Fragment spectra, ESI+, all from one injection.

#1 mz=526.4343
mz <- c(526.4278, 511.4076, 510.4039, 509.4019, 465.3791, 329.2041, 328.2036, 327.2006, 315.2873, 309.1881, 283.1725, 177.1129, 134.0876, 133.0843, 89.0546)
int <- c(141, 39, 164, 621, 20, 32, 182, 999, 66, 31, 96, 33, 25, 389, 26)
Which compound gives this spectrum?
C27H60NO8+; most likely C27H56O8 as [M+NH4]+. No structure assigned. Eluted at 1651 s.
Annotated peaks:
  526.4278 = precursor
  509.4019 = C27H57O8+ loss of NH3
  327.2006 = C14H31O8+
  283.1725 = C12H27O7+
Chance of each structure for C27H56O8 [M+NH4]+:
  CCCCCCCCCCCC(C)OCCOCCOCCOCCOCCOCCOCCO (in silico) 7%
  CCCCC(CCCC)(CCCC)OCCOCCOCCOCCOCCOCCOCCO 3%
  CCCCCCC(CCCCCC)OCCOCCOCCOCCOCCOCCOCCO (in silico) 3%
  CCCCCCCCCCC(CC)OCCOCCOCCOCCOCCOCCOCCO (in silico) 3%
  none of these 84%

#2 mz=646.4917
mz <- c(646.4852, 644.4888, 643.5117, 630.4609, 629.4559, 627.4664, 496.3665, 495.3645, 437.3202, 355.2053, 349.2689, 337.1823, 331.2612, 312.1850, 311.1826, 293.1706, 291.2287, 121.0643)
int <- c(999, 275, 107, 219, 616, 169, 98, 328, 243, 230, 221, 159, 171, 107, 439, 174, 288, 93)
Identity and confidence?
Best ion formula, uncertain: C35H68NO9+. Eluted at 1792 s.
Annotated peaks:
  646.4852 = precursor
  629.4559 = C35H65O9+ loss of NH3
  349.2689 = C22H37O3+
  337.1823 = C15H29O8+
  331.2612 = C22H35O2+
  311.1826 = C17H27O5+
  293.1706 = C17H25O4+
  291.2287 = C19H31O2+
  121.0643 = C8H9O+

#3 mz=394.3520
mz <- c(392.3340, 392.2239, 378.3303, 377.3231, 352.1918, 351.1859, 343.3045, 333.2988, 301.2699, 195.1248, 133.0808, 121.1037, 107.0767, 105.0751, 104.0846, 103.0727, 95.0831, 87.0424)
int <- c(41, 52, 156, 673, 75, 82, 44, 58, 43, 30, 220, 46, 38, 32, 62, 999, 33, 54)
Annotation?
Best ion formula, uncertain: C21H48NO5+. This spectrum alone may not be enough to confirm it. Much of the strong signal is not assigned to this ion. Eluted at 1821 s.

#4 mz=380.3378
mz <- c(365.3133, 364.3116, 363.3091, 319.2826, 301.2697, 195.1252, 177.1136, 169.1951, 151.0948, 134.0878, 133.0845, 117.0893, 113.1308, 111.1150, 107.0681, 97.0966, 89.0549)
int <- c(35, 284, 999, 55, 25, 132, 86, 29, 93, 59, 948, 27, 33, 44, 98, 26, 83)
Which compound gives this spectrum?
Likely 3,6,9,12-Tetraoxatetracosan-1-ol, CCCCCCCCCCCCOCCOCCOCCOCCO or a close isomer (C20H42O5, [M+NH4]+). Class: Organooxygen compounds. Eluted at 1646 s.
Annotated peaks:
  363.3091 = C20H43O5+ loss of NH3
  319.2826 = C18H39O4+ loss of C2H7NO
  151.0948 = C6H15O4+
  111.1150 = C8H15+
  107.0681 = C4H11O3+
Chance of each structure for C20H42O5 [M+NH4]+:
  3,6,9,12-Tetraoxatetracosan-1-ol, CCCCCCCCCCCCOCCOCCOCCOCCO 83%
  none of these 17%

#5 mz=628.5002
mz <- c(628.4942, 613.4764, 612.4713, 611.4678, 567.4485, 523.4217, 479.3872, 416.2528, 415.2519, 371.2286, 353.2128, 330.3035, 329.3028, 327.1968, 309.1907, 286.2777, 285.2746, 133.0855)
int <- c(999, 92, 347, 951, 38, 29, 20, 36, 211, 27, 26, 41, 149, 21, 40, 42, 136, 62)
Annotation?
Best ion formula, uncertain: C32H70NO10+. Class: Organooxygen compounds. Eluted at 1815 s.
Annotated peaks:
  628.4942 = precursor
  611.4678 = C32H67O10+ loss of NH3
  567.4485 = C30H63O9+ loss of C2H7NO
  415.2519 = C18H39O10+
  329.3028 = C20H41O3+
  309.1907 = C14H29O7+
  285.2746 = C18H37O2+
  133.0855 = C6H13O3+

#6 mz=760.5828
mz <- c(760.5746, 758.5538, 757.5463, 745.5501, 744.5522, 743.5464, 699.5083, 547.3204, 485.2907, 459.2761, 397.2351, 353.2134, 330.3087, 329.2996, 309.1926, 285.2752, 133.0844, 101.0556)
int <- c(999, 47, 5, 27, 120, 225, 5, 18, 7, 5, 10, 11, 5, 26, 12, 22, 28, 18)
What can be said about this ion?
Tentatively CCCCCCCCCCCCCCOCCOCCOCCOCCOCCOCCOCCOCCOCCOCCOCCOCCO or a related isomer (C38H78O13, [M+NH4]+). Class: Organooxygen compounds. Eluted at 1798 s.
Annotated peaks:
  760.5746 = precursor
  743.5464 = C38H79O13+ loss of NH3
  397.2351 = C25H33O4+
  285.2752 = C18H37O2+
  133.0844 = C6H13O3+
Chance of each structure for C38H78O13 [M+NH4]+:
  CCCCCCCCCCCCCCOCCOCCOCCOCCOCCOCCOCCOCCOCCOCCOCCOCCO 51%
  none of these 49%

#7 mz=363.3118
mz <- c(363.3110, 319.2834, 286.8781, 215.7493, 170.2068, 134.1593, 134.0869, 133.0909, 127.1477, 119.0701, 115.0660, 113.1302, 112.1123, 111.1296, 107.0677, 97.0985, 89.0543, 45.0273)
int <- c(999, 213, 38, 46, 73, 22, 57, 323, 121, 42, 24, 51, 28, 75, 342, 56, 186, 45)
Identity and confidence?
The ion is C20H43O5+. Another ion of the same compound would help confirm this. Eluted at 1644 s.

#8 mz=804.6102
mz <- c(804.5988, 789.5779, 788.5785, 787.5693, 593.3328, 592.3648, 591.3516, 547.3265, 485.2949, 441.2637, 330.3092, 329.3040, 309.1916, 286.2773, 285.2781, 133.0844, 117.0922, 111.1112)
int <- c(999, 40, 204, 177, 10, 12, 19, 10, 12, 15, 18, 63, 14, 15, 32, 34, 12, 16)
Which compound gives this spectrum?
C40H86NO14+; most likely C40H82O14 as [M+NH4]+. No structure assigned. A better scan would help confirm this. Eluted at 1789 s.
Annotated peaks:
  804.5988 = precursor
  787.5693 = C40H83O14+ loss of NH3
  591.3516 = C26H55O14+
  547.3265 = C24H51O13+
  329.3040 = C20H41O3+
  285.2781 = C18H37O2+
  133.0844 = C6H13O3+
  117.0922 = C6H13O2+
Chance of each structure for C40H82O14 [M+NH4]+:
  CCCCCCCCCCCCCCOCCOCCOCCOCCOCCOCCOCCOCCOCCOCCOCCOCCOCCO 39%
  none of these 61%

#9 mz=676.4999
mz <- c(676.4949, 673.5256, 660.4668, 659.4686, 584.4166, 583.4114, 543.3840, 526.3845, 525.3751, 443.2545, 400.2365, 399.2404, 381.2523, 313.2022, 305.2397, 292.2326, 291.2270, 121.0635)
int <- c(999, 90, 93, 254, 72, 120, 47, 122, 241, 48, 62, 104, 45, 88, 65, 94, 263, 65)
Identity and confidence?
Best ion formula, uncertain: C36H70NO10+. Eluted at 1708 s.

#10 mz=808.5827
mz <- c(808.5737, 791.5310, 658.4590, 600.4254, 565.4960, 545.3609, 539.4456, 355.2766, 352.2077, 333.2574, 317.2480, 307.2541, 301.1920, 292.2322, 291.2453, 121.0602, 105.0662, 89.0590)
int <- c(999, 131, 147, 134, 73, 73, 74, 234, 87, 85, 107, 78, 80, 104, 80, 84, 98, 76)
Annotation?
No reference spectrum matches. No formula scored well. Low-mass fragments fit 89.0590 C4H9O2+. Eluted at 1690 s.

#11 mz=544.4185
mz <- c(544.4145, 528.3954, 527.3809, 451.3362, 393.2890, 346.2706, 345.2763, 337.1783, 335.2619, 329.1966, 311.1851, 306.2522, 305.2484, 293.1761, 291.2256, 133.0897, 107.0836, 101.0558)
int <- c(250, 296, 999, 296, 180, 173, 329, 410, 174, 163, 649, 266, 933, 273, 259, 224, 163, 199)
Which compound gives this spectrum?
Best ion formula, uncertain: C30H58NO7+. A better scan would help confirm this. Much of the strong signal is not assigned to this ion. Eluted at 1738 s.

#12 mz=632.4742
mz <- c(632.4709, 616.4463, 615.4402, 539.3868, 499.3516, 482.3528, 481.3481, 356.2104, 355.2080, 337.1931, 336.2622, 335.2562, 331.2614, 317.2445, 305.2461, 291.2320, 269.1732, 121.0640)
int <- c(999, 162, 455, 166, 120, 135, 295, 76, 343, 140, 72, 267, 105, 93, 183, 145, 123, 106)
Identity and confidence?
Best ion formula, uncertain: C34H66NO9+. Eluted at 1725 s.
Annotated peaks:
  632.4709 = precursor
  615.4402 = C34H63O9+ loss of NH3
  539.3868 = C31H55O7+ loss of C3H11NO2
  335.2562 = C21H35O3+
  331.2614 = C22H35O2+
  317.2445 = C21H33O2+
  305.2461 = C20H33O2+
  291.2320 = C19H31O2+
  269.1732 = C15H25O4+
  121.0640 = C8H9O+

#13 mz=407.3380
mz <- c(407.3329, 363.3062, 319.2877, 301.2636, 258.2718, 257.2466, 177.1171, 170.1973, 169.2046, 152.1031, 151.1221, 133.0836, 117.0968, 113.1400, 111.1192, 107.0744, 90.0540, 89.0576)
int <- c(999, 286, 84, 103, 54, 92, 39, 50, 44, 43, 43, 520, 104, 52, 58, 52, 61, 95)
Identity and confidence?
Best ion formula, uncertain: C22H47O6+. Another ion of the same compound would help confirm this. Eluted at 1640 s.
Annotated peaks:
  407.3329 = precursor
  363.3062 = C20H43O5+ loss of C2H4O
  257.2466 = C16H33O2+

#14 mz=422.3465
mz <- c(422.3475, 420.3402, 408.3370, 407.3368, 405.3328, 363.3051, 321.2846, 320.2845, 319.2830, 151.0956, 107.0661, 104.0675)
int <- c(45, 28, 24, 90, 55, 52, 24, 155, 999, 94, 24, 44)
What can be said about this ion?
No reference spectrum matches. Tentative formulas, best first: C22H48NO6+, score 0.15. Eluted at 1800 s.

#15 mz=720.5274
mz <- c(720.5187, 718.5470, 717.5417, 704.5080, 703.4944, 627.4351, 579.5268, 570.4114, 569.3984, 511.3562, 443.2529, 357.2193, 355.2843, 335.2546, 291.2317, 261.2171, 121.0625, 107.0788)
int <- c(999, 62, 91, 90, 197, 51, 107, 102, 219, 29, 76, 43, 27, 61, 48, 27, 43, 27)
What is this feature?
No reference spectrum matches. No formula scored well. Precursor loses NH3 to 703.4944. Eluted at 1702 s.

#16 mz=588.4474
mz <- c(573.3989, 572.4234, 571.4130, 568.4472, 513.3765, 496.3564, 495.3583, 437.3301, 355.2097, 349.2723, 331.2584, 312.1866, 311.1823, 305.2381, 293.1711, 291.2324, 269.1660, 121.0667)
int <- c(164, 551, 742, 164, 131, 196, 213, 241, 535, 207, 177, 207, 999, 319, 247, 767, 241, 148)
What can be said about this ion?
Best ion formula, uncertain: C32H62NO8+. Eluted at 1725 s.
Annotated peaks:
  571.4130 = C32H59O8+ loss of NH3
  513.3765 = C29H53O7+ loss of C3H9NO
  311.1823 = C17H27O5+
  293.1711 = C17H25O4+
  291.2324 = C19H31O2+

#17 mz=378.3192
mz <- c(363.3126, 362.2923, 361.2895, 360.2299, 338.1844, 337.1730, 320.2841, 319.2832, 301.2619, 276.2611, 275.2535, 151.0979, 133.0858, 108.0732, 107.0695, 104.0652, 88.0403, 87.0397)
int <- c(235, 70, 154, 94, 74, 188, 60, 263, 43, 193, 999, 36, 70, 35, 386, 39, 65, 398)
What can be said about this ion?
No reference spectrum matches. No formula scored well. Precursor loses NH3 to 361.2895. Low-mass fragments fit 107.0695 C4H11O3+. Eluted at 1816 s.

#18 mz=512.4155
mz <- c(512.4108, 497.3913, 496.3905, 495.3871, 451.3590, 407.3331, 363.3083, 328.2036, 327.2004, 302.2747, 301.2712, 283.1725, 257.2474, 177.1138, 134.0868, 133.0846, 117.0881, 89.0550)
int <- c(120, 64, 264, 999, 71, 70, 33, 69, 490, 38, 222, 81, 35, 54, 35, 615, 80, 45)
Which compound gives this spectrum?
Tentatively Dodecylheptaglycol, CCCCCCCCCCCCOCCOCCOCCOCCOCCOCCOCCO or a related isomer (C26H54O8, [M+NH4]+). Class: Organooxygen compounds. Eluted at 1637 s.
Annotated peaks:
  512.4108 = precursor
  495.3871 = C26H55O8+ loss of NH3
  451.3590 = C24H51O7+ loss of C2H7NO
  407.3331 = C22H47O6+
  327.2004 = C14H31O8+
  283.1725 = C12H27O7+
  133.0846 = C6H13O3+
Chance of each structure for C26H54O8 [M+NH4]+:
  Dodecylheptaglycol, CCCCCCCCCCCCOCCOCCOCCOCCOCCOCCOCCO 60%
  none of these 40%

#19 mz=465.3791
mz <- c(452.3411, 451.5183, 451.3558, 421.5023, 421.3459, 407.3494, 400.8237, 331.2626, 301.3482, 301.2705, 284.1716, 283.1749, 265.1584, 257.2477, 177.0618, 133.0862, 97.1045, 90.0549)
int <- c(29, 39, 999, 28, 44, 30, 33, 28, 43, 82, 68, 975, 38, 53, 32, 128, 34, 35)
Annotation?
C25H53O7+; most likely C25H52O7 as [M+H]+. No structure assigned. Eluted at 1657 s.
Annotated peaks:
  451.3558 = C24H51O7+ loss of CH2
  421.3459 = C23H49O6+ loss of C2H4O
  301.2705 = C18H37O3+
  283.1749 = C12H27O7+
  257.2477 = C16H33O2+
Chance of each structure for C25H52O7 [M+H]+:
  CCCCCCCCCCCCCOCCOCCOCCOCCOCCOCCO 18%
  CC(C)CCCCCCCCCCOCCOCCOCCOCCOCCOCCO 4%
  none of these 78%

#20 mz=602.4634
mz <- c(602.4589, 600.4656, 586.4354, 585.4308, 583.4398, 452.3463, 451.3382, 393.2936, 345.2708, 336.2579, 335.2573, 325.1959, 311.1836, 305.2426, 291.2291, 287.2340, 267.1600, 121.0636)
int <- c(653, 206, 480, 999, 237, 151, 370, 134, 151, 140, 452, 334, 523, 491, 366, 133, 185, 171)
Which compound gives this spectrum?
Best ion formula, uncertain: C33H64NO8+. Eluted at 1813 s.
Annotated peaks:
  602.4589 = precursor
  585.4308 = C33H61O8+ loss of NH3
  311.1836 = C17H27O5+
  305.2426 = C20H33O2+
  291.2291 = C19H31O2+
  287.2340 = C20H31O+
  121.0636 = C8H9O+

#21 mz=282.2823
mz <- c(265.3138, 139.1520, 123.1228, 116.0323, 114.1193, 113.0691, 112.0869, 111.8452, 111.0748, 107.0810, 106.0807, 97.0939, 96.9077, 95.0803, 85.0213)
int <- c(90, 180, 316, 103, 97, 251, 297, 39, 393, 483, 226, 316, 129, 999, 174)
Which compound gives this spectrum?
Best ion formula, uncertain: C18H36NO+. A better scan would help confirm this. Much of the strong signal is not assigned to this ion. Eluted at 1764 s.

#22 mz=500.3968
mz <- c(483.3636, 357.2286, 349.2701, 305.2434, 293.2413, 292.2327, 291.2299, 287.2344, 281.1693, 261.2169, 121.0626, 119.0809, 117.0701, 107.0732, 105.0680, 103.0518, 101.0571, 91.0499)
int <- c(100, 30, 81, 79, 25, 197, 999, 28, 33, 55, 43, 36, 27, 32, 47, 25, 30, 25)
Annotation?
Best ion formula, uncertain: C28H54NO6+. Much of the strong signal is not assigned to this ion. Eluted at 1787 s.

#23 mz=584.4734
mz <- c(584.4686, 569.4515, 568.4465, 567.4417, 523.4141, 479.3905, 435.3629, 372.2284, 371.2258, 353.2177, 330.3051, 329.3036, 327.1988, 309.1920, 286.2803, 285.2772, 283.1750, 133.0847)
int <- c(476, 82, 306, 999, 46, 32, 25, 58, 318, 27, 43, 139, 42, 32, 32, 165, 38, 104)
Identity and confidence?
Tentatively CCCCCCCCCCCCCCOCCOCCOCCOCCOCCOCCOCCOCCO or a related isomer (C30H62O9, [M+NH4]+). Class: Organooxygen compounds. Eluted at 1819 s.
Annotated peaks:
  584.4686 = precursor
  567.4417 = C30H63O9+ loss of NH3
  523.4141 = C28H59O8+ loss of C2H7NO
  371.2258 = C16H35O9+
  327.1988 = C14H31O8+
  285.2772 = C18H37O2+
  133.0847 = C6H13O3+
Chance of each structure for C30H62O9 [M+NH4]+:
  CCCCCCCCCCCCCCOCCOCCOCCOCCOCCOCCOCCOCCO 56%
  none of these 44%

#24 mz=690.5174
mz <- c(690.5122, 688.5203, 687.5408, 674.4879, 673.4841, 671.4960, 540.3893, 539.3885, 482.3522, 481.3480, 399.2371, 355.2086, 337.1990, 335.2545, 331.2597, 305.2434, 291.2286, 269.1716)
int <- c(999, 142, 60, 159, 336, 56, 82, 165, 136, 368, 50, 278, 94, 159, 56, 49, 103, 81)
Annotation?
Best ion formula, uncertain: C37H72NO10+. Eluted at 1786 s.
Annotated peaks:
  690.5122 = precursor
  673.4841 = C37H69O10+ loss of NH3
  355.2086 = C19H31O6+
  337.1990 = C19H29O5+
  335.2545 = C21H35O3+
  331.2597 = C22H35O2+
  305.2434 = C20H33O2+
  291.2286 = C19H31O2+
  269.1716 = C15H25O4+

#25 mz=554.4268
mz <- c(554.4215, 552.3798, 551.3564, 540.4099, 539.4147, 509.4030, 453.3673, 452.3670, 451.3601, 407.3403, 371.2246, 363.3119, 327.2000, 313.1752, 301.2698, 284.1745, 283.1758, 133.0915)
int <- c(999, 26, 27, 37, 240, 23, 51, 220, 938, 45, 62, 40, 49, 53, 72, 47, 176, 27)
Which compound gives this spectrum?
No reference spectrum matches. Tentative formulas, best first: C28H60NO9+, score 0.29. Eluted at 1766 s.

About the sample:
Source: Streptomyces
Mass spectrometer: micrOTOF-Q II
Preparation in this study: Cultures in A1 liquid medium extracted with ethyl acetate; reverse phase C18 LC-MS on micrOTOF-Q II, electrospray positive mode.
Sample: insecticidal activity class: A; extract: ethyl acetate; medium: A1 liquid medium; method: C18 reverse phase, ESI positive, micrOTOF-Q II; material: bacterial culture extract
Study: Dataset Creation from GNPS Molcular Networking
Keywords: Marine, Bacteria
